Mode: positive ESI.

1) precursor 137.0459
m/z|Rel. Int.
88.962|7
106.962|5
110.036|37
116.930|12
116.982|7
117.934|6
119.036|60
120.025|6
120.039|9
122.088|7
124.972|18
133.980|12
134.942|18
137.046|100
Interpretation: [M+H]+ of C5H4N4O; a weak lead is Hypoxanthine, Oc1ncnc2nc[nH]c12 or something close to it. Retention time: 690 s.

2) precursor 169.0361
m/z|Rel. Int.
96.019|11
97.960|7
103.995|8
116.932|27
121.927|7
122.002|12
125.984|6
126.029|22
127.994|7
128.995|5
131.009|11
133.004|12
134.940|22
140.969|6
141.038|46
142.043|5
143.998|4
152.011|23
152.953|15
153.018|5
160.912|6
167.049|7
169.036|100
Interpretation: Composition C5H5N4O3+; not identified further. Retention time: 363 s.

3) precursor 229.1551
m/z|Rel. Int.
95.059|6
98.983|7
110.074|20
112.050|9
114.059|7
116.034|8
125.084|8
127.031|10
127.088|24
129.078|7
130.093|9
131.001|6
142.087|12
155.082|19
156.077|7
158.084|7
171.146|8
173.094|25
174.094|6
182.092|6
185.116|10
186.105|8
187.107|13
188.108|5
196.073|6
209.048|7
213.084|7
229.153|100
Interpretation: Tentative composition C11H21N2O3+. This spectrum alone may not be enough to confirm it. Retention time: 213 s.
Ranked candidates for C11H20N2O3 [M]+: 0.34 Tmap, CC(C(=O)N1CCCC1C(=O)[O-])[N+](C)(C)C; 0.66 other
Fragment ions: m/z 229.153 C11H21N2O3+ precursor; m/z 187.107 C8H15N2O3+ (loss of C3H6); m/z 185.116 C10H17O3+ (loss of CH4N2); m/z 173.094 C7H13N2O3+ (loss of C4H8); m/z 155.082 C7H11N2O2+ (loss of C4H10O); m/z 142.087 C7H12NO2+ (loss of C4H9NO); m/z 127.088 C6H11N2O+; m/z 116.034 C4H6NO3+; m/z 95.059 C5H7N2+

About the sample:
Organism or sample type: Homo sapiens
Mass spectrometer: maXis
Study design: Metabolomics of human cystic fibrosis lung tissue samples analysed by mass spectrometry.
Material: lung tissue
Method: maXis instrument
Clinical group: cystic fibrosis
Study: CysticFibrosis LungTissue
